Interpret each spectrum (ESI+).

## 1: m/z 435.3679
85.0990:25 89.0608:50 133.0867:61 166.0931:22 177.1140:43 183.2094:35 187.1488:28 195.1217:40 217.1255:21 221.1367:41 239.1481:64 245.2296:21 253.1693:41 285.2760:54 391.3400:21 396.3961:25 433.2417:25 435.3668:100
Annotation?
Ion formula probably C24H51O6+. RT = 7.6 min

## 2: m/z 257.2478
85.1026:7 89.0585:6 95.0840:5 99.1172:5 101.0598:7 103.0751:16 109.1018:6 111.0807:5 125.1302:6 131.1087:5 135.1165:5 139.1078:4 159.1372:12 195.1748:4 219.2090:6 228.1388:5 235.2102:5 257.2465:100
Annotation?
The ion is C16H33O2+. RT = 8.0 min

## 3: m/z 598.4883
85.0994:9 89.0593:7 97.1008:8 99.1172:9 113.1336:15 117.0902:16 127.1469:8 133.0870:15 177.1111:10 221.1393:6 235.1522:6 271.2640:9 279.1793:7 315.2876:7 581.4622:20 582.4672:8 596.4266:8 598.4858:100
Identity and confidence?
Ion formula probably C31H68NO9+. Estimated probability 0.57. RT = 7.8 min.
Peaks:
97.1008 C7H13+
99.1172 C7H15+
113.1336 C8H17+
117.0902 C6H13O2+
127.1469 C9H19+
235.1522 C11H23O5+
271.2640 C17H35O2+
279.1793 C13H27O6+
315.2876 C19H39O3+
581.4622 C31H65O9+ loss of NH3
598.4858 C31H68NO9+ precursor

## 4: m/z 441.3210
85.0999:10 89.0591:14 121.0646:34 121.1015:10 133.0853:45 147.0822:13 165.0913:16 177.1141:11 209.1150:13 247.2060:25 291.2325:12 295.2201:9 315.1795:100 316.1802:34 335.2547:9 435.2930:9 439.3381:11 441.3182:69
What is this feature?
Ion formula probably C25H45O6+. Estimated probability 0.57. RT = 6.8 min.
Peaks:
85.0999 C6H13+
121.0646 C8H9O+
121.1015 C9H13+
165.0913 C10H13O2+
247.2060 C17H27O+ loss of C8H18O5
291.2325 C19H31O2+ loss of C6H14O4
315.1795 C16H27O6+ loss of C9H18
441.3182 C25H45O6+ precursor
Structure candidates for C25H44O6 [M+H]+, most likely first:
CCCCCCCCCc1ccc(OCCOCCOCCOCCOCCO)cc1 (0.38)
CCCCCCCCCc1ccccc1OCCOCCOCCOCCOCCO (0.03)
something else (0.59)

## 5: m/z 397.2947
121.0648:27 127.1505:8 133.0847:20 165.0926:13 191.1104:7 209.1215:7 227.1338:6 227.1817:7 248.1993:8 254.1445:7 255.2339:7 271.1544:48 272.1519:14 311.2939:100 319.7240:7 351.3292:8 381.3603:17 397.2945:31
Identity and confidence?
Ion formula probably C23H41O5+. Estimated probability 0.57. RT = 6.8 min.
Peaks:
121.0648 C8H9O+
271.1544 C14H23O5+ loss of C9H18
311.2939 C20H39O2+ loss of C3H2O3
397.2945 C23H41O5+ precursor
Structure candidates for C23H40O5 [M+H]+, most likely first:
CC(C)CCCCCCc1ccc(OCCOCCOCCOCCO)cc1 (0.20)
nonoxynol 4, CCCCCCCCCc1ccc(OCCOCCOCCOCCO)cc1 (0.11)
2-[2-[2-(2-nonoxyethoxy)ethoxy]ethoxy]ethoxybenzene, CCCCCCCCCOCCOCCOCCOCCOc1ccccc1 (0.07)
CCCCCCC(C)(C)c1ccc(OCCOCCOCCOCCO)cc1 (0.04)
something else (0.58)

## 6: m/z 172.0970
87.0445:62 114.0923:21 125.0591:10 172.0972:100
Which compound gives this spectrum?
Ion formula probably C8H14NO3+. Estimated probability 0.64. RT = 9.4 min.
Peaks:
87.0445 C4H7O2+ loss of C4H7NO
114.0923 C6H12NO+ loss of C2H2O2
125.0591 C7H9O2+ loss of CH5NO
172.0972 C8H14NO3+ precursor

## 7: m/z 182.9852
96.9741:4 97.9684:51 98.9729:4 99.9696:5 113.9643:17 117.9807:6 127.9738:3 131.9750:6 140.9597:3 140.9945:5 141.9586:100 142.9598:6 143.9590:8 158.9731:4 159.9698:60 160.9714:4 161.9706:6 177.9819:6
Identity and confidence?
Likely inorganic or metal-containing ion. Estimated probability 0.80. RT = 10.0 min

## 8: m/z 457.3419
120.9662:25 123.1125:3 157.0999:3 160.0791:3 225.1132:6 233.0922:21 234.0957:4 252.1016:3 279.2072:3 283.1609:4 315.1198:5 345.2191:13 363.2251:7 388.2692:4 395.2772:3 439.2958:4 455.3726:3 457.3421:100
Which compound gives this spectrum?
The ion is C24H51NaO4P+. RT = 9.3 min

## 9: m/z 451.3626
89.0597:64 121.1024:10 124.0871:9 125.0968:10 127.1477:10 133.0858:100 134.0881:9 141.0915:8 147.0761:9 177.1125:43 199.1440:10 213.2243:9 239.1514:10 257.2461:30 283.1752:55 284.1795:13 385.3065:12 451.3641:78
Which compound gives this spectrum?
[M+H]+ of C24H50O7; a weak lead is Hexaethylene glycol monododecyl ether, CCCCCCCCCCCCOCCOCCOCCOCCOCCOCCO or something close to it. Estimated probability 0.51. RT = 6.9 min.
Peaks:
121.1024 C9H13+
125.0968 C8H13O+
127.1477 C9H19+
141.0915 C8H13O2+
257.2461 C16H33O2+ loss of C8H18O5
283.1752 C12H27O7+ loss of C12H24
451.3641 C24H51O7+ precursor
Structure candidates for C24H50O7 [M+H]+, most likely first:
Hexaethylene glycol monododecyl ether, CCCCCCCCCCCCOCCOCCOCCOCCOCCOCCO (0.42)
something else (0.58)

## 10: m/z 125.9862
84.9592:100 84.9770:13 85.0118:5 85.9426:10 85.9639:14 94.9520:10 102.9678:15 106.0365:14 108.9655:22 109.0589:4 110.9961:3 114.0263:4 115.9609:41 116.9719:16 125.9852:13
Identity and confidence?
Likely inorganic or metal-containing ion. Estimated probability 0.80. RT = 10.0 min

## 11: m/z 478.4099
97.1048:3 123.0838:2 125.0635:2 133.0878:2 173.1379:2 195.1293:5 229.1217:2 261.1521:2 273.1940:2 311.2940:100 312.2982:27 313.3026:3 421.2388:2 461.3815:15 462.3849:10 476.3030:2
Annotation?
The ion is C26H56NO6+. Much of the strong signal is not assigned to this ion. RT = 8.6 min

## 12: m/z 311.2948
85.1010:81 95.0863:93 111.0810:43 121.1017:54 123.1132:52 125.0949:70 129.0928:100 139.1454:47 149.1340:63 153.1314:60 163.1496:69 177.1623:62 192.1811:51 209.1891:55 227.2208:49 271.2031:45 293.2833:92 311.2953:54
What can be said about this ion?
The ion is C20H39O2+. Much of the strong signal is not assigned to this ion. RT = 7.3 min

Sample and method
Source given for the study: environmental samples
MS platform: maXis
Material: house surface swab
Setting: houses along an urbanization gradient, Amazon
Title: Amazon urbanization - housing analysis
